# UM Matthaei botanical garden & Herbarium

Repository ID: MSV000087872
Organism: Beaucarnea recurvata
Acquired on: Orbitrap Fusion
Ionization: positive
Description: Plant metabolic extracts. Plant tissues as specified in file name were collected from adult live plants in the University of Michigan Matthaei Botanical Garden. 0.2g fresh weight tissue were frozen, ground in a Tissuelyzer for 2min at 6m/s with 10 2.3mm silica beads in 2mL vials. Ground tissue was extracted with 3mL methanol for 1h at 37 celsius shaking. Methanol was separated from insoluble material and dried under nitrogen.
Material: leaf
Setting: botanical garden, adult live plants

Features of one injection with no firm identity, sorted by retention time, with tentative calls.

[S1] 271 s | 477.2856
51.9298 3
111.0441 4 C6H7O2+
126.0379 4
145.1007 4 C11H13+
177.0896 4
181.9668 4
209.0781 5
265.1580 10
283.1695 15 C19H23O2+ (C8H18O5 lost)
301.1797 100 C19H25O3+ (C8H16O4 lost)
310.1784 4
413.3120 5
423.2522 7 C27H35O4+ (3 H2O lost)
441.2637 7 C27H37O5+ (2 H2O lost)
459.2740 9 C27H39O6+ (H2O lost)
477.2831 22 C27H41O7+ precursor
-> Best ion formula, uncertain: C27H41O7+. This scan alone may not settle the call.

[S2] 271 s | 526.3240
69.0342 16 C4H5O+
81.0706 4 C6H9+
85.0290 33 C4H5O2+
87.0446 36 C4H7O2+
95.0860 9 C7H11+
97.0289 42 C5H5O2+
97.1017 4 C7H13+
109.1016 17 C8H13+
115.0392 100 C5H7O3+
123.1170 25 C9H15+
127.0392 16 C6H7O3+
133.0496 100 C5H9O4+
137.1324 12 C10H17+
139.1483 3
145.0495 36 C6H9O4+
150.0761 14 C5H12NO4+
163.0602 17 C6H11O5+
169.0496 4
177.1649 3
179.1794 62 C13H23+
195.1750 5 C13H23O+
197.1900 39 C13H25O+
241.0718 6 C11H13O6+
259.0828 6 C11H15O7+
277.0928 5 C11H17O8+
295.1033 6 C11H19O9+
329.2326 7 C18H33O5+ (C6H15NO6 lost)
359.2439 5 C19H35O6+ (C5H13NO5 lost)
-> [M+NH4]+ of C24H44O11; a weak lead is CC(O)CCC1C(C)CC(OC2OC(COC3OCC(O)(CO)C3O)C(O)C(O)C2O)CC1(C)C or something close to it.

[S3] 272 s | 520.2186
72.0814 93 C4H10N+
82.8845 6
84.0813 9 C5H10N+
87.8628 5
123.0454 4
133.9703 5
135.8954 6
177.0554 6 C10H9O3+
181.0862 12 C10H13O3+
191.0696 27 C11H11O3+
195.0655 12 C10H11O4+
197.0439 26 C9H9O5+
209.0806 95 C11H13O4+
251.0914 67 C13H15O5+
252.0979 27
357.0965 100 C19H17O7+ (C7H17NO3 lost)
357.1378 8
389.1234 50 C20H21O8+ (C6H13NO2 lost)
507.2377 6
-> Ion C26H34NO10+, likely [M+H]+ of C26H33NO10; structure open. This scan alone may not settle the call.

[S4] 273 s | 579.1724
85.0290 4
271.0599 100 C15H11O5+
325.0710 3
337.0699 4
379.0821 8
405.0962 7
423.1068 16
433.1125 18 C21H21O10+ (C6H10O4 lost)
441.1180 5 C23H21O9+ (C4H10O5 lost)
457.1110 3
481.1109 4
525.1407 9 C27H25O11+ (3 H2O lost)
543.1484 5 C27H27O12+ (2 H2O lost)
-> [M+H]+ of C27H30O14; a weak lead is Rhoifolin, CC1OC(OC2C(Oc3cc(O)c4c(=O)cc(-c5ccc(O)cc5)oc4c3)OC(CO)C(O)C2O)C(O)C(O)C1O or something close to it. Class: Flavonoids.

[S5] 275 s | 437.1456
70.9216 6
85.0650 7 C5H9O+
94.8710 6
99.0443 6 C5H7O2+
111.0443 7 C6H7O2+
123.0440 10 C7H7O2+
123.0806 8 C8H11O+
124.1385 6
125.0962 7 C8H13O+
153.0545 31 C8H9O3+
155.0693 14
165.0909 8 C10H13O2+
167.0337 59 C8H7O4+
167.0702 15 C9H11O3+
179.0708 6 C10H11O3+
181.0495 21 C9H9O4+
183.0666 8
193.0859 68 C11H13O3+
194.0576 15 C10H10O4+•
209.0816 9 C11H13O4+
211.0606 10 C10H11O5+
211.0962 100 C11H15O4+
212.0680 20 C10H12O5+•
225.0754 55 C11H13O5+
227.0917 22 C11H15O5+
278.2965 8
-> Best ion formula, uncertain: C21H25O10+.

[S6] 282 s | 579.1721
70.0655 3
71.0499 3
80.0942 3
85.0288 6 C4H5O2+
181.0489 3
271.0600 100 C15H11O5+
395.3076 4
398.2162 3
426.1616 3
433.1125 17 C21H21O10+ (C6H10O4 lost)
-> [M+H]+ of C27H30O14; a weak lead is Rhoifolin, CC1OC(OC2C(Oc3cc(O)c4c(=O)cc(-c5ccc(O)cc5)oc4c3)OC(CO)C(O)C2O)C(O)C(O)C1O or something close to it. Class: Flavonoids.

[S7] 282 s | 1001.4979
71.0499 16 C4H7O+
73.0291 7 C3H5O2+
85.0290 33 C4H5O2+
93.0705 4
97.0290 19 C5H5O2+
111.0443 3
113.0602 5 C6H9O2+
115.0392 13 C5H7O3+
129.0546 16 C6H9O3+
139.0757 5 C8H11O2+
145.0495 6 C6H9O4+
145.1018 3
147.0655 7 C6H11O4+
163.0610 5 C6H11O5+
165.0909 6 C10H13O2+
225.0752 8 C11H13O5+
243.0871 3
251.1792 31 C19H23+
261.0967 3
269.1897 100 C19H25O+
287.2001 54 C19H27O2+
376.7824 3
393.2777 8 C27H37O2+
411.2885 11 C27H39O3+
429.2988 5 C27H41O4+
620.5348 4
839.4377 6
903.0565 4
-> Ion C49H77O21+, likely [M+H]+ of C49H76O21; structure open. Class: Steroids and steroid derivatives.

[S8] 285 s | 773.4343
69.8902 5
81.0706 15 C6H9+
82.8960 6
85.0289 11 C4H5O2+
99.0808 37 C6H11O+
109.1015 6 C8H13+
133.1015 10 C10H13+
252.1005 5
253.1593 12 C18H21O+
267.1739 38 C19H23O+
269.1894 34 C19H25O+
271.1682 5 C18H23O2+
285.1852 11 C19H25O2+
291.8011 5
297.2210 100 C21H29O+
297.2526 7
315.2322 15 C21H31O2+
359.2740 6 C27H35+
377.2844 31 C27H37O+
381.4191 5
395.2944 68 C27H39O2+
413.3047 74 C27H41O3+
431.3167 12 C27H43O4+
447.2374 25 C25H35O7+
477.2876 8 C27H41O7+
575.3585 58 C33H51O8+ (C6H14O7 lost)
593.3619 7
746.0676 8
-> Best ion formula, uncertain: C39H65O15+.
